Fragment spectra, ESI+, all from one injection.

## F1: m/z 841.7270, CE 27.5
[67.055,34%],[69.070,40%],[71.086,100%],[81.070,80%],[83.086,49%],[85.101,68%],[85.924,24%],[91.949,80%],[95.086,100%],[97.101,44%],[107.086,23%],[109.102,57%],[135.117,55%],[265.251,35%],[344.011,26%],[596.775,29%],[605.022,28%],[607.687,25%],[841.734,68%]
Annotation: Ion formula probably C52H98NaO6+. RT 21.1 min.
Fragment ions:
841.734: C52H98NaO6+ (precursor)
265.251: C16H34NaO+
135.117: C10H15+
109.102: C8H13+
107.086: C8H11+
97.101: C7H13+
95.086: C7H11+
85.101: C6H13+
83.086: C6H11+
81.070: C6H9+
71.086: C5H11+
69.070: C5H9+
67.055: C5H7+

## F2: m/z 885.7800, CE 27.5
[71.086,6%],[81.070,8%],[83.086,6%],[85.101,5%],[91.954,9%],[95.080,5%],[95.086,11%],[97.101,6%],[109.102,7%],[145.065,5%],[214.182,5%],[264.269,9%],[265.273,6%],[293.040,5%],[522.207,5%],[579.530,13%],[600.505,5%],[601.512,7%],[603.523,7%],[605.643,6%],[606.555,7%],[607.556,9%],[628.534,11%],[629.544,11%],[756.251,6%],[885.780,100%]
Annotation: Ion formula probably C55H104NaO6+. The selected precursor is its M+2 isotope peak. RT 21.4 min.

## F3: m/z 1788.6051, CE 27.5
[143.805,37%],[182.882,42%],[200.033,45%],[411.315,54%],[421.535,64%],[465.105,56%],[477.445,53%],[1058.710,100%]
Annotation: Ion formula probably C87H101Cl3N11O24+. Some main peaks are unassigned, so the spectrum may be mixed. RT 21.2 min.

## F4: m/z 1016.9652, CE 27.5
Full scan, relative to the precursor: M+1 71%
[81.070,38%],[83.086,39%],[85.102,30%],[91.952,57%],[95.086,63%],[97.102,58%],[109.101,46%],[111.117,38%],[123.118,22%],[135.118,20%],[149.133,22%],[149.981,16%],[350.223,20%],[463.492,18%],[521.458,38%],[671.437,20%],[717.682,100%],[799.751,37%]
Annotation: Ion formula probably C65H126NO6+. RT 22.5 min.
Fragment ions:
799.751: C53H99O4+
717.682: C47H89O4+
463.492: C32H63O+
149.133: C11H17+
135.118: C10H15+
123.118: C9H15+
111.117: C8H15+
109.101: C8H13+
97.102: C7H13+
95.086: C7H11+
85.102: C6H13+
83.086: C6H11+
81.070: C6H9+

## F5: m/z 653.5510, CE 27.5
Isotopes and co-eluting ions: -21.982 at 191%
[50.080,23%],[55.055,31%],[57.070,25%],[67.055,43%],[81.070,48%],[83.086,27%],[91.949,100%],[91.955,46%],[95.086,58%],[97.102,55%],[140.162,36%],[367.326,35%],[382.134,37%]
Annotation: The ion is C41H74NaO4+. This ion alone may not settle the call. Confidence 0.90. RT 21.0 min.
Fragment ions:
97.102: C7H13+
95.086: C7H11+
83.086: C6H11+
81.070: C6H9+
67.055: C5H7+
57.070: C4H9+
55.055: C4H7+

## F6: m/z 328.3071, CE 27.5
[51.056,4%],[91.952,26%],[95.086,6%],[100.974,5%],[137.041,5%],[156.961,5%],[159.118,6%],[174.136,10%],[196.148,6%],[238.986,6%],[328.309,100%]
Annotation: Ion formula probably C24H39+. The selected precursor is its M+1 isotope peak. The spectrum may be mixed. RT 21.6 min.

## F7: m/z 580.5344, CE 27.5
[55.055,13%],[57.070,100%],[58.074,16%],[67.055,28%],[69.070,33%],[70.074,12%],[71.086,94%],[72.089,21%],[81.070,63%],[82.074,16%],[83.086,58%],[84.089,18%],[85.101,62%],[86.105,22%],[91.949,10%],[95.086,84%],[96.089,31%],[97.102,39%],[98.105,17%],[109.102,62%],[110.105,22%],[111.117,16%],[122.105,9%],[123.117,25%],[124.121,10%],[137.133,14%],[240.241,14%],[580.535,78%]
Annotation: Fragments with one fitting formula: 137.133 C10H17+, 123.117 C9H15+, 111.117 C8H15+, 109.102 C8H13+, 97.102 C7H13+, 95.086 C7H11+, 85.101 C6H13+, 83.086 C6H11+, 81.070 C6H9+, 71.086 C5H11+, 69.070 C5H9+, 67.055 C5H7+, 57.070 C4H9+, 55.055 C4H7+. Candidate ion formulas, none certain: C36H70NO4+ (score 0.17, explains 71%). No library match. RT 21.1 min.

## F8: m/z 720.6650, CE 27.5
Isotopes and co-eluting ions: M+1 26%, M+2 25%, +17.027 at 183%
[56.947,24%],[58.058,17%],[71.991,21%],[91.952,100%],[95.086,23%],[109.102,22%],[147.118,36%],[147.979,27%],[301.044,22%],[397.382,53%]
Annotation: Ion formula probably C49H86NO2+. Some main peaks are unassigned, so the spectrum may be mixed. RT 21.8 min.

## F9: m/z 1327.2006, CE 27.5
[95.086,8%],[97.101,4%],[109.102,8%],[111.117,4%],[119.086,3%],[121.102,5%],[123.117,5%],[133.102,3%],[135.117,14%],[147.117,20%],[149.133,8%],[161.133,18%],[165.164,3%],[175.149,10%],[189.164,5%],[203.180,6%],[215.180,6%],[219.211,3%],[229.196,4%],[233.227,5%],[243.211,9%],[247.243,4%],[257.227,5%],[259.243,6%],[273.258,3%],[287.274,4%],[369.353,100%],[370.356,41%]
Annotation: Fragments with one fitting formula: 161.133 C12H17+, 149.133 C11H17+, 147.117 C11H15+, 135.117 C10H15+, 109.102 C8H13+, 95.086 C7H11+. No confident formula. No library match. The spectrum may be mixed. RT 22.0 min.

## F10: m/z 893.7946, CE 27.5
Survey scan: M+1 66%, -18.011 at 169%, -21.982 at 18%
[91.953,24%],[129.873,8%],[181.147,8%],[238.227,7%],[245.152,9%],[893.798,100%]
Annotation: The ion is C57H106NaO5+. This ion alone may not settle the call. RT 21.8 min.

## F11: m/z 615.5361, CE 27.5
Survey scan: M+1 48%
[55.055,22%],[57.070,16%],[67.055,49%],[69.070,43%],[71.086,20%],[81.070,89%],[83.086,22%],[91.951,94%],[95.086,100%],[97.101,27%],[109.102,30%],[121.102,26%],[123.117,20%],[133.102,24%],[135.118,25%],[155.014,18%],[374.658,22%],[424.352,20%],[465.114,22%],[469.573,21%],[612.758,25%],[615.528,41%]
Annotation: Ion formula probably C40H71O4+. RT 21.0 min.
Fragment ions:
135.118: C10H15+
133.102: C10H13+
123.117: C9H15+
121.102: C9H13+
109.102: C8H13+
97.101: C7H13+
95.086: C7H11+
83.086: C6H11+
81.070: C6H9+
71.086: C5H11+
69.070: C5H9+
67.055: C5H7+
57.070: C4H9+
55.055: C4H7+

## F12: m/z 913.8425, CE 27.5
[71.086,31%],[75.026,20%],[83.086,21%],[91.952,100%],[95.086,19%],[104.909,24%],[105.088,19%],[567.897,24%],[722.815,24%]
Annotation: Fragments with one fitting formula: 95.086 C7H11+, 83.086 C6H11+, 71.086 C5H11+. No confident formula. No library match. RT 21.6 min.

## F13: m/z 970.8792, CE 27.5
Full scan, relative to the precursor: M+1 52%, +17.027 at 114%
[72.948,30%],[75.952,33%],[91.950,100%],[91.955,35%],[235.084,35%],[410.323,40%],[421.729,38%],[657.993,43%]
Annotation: Ion formula probably C62H116NO6+. Some main peaks are unassigned, so the spectrum may be mixed. RT 21.8 min.

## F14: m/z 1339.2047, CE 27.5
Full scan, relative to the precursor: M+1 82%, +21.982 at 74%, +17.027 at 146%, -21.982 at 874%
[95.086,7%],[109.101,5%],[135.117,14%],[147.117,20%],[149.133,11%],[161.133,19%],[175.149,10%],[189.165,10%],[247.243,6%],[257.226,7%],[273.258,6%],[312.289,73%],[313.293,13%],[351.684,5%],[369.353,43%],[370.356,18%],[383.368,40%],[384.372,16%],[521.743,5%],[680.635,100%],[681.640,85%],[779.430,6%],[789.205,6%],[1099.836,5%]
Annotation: Fragments with one fitting formula: 161.133 C12H17+, 149.133 C11H17+, 147.117 C11H15+, 135.117 C10H15+, 109.101 C8H13+, 95.086 C7H11+. No confident formula. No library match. RT 21.8 min.

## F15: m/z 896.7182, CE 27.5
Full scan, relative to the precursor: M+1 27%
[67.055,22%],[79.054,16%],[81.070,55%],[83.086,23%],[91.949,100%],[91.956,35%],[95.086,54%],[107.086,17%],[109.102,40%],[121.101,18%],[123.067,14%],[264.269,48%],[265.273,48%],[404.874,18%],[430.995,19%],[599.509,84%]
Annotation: Fragments with one fitting formula: 109.102 C8H13+, 107.086 C8H11+, 95.086 C7H11+, 83.086 C6H11+, 81.070 C6H9+, 79.054 C6H7+, 67.055 C5H7+. No confident formula. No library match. RT 20.9 min.

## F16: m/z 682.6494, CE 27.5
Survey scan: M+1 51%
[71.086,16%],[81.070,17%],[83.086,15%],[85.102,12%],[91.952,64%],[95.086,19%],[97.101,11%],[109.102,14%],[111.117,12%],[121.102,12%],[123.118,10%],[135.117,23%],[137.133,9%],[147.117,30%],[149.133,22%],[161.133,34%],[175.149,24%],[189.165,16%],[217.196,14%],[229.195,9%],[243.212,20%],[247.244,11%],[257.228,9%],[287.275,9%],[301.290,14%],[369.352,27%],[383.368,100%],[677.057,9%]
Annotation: [M+NH4]+ of C46H80O2; probably SE 28:1/18:1, CCCCCCCCC=CCCCCCCCC(=O)OC1CCC2(C)C(=CCC3C2CCC2(C)C(C(C)CCC(C)C(C)C)CCC32)C1 or a near isomer. Class: Steroids and steroid derivatives. Confidence 0.90. RT 22.1 min.
Fragment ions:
383.368: C28H47+
369.352: C27H45+
301.290: C22H37+
287.275: C21H35+
257.228: C19H29+
247.244: C18H31+
243.212: C18H27+
229.195: C17H25+
217.196: C16H25+
189.165: C14H21+
175.149: C13H19+
161.133: C12H17+
149.133: C11H17+
147.117: C11H15+
137.133: C10H17+
135.117: C10H15+
123.118: C9H15+
121.102: C9H13+
111.117: C8H15+
109.102: C8H13+
97.101: C7H13+
95.086: C7H11+
85.102: C6H13+
83.086: C6H11+
81.070: C6H9+
71.086: C5H11+
Ranked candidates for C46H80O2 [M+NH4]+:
SE 28:1/18:1, CCCCCCCCC=CCCCCCCCC(=O)OC1CCC2(C)C(=CCC3C2CCC2(C)C(C(C)CCC(C)C(C)C)CCC32)C1: 11%
CCCCCCCCCC=CCCCCCC(=O)OC1CCC2(C)C(=CCC3C2CCC2(C)C(C(C)CCC(CC)C(C)C)CCC32)C1: 4%
not listed: 85%

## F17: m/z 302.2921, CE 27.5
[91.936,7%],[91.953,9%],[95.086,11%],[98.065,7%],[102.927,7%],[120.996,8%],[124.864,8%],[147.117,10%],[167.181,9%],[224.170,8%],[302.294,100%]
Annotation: Ion formula probably C22H37+. The selected precursor is its M+1 isotope peak. RT 21.6 min.

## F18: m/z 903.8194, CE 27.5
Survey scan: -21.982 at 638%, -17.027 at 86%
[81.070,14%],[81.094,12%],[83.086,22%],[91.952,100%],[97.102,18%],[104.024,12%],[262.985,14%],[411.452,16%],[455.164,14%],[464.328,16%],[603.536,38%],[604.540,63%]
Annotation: The ion is C57H108NO6+. The selected precursor is its M+1 isotope peak. RT 21.8 min.

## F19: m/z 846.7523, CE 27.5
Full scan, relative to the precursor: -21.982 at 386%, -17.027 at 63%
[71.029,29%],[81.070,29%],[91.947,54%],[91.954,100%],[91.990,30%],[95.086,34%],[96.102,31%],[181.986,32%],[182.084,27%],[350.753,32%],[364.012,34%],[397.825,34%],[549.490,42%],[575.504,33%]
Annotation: Ion formula probably C53H100NO6+. Some main peaks are unassigned, so the spectrum may be mixed. RT 21.4 min.

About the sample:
Acquired on: Thermo Q Exactive Orbitrap
Run type: pooled QC
Run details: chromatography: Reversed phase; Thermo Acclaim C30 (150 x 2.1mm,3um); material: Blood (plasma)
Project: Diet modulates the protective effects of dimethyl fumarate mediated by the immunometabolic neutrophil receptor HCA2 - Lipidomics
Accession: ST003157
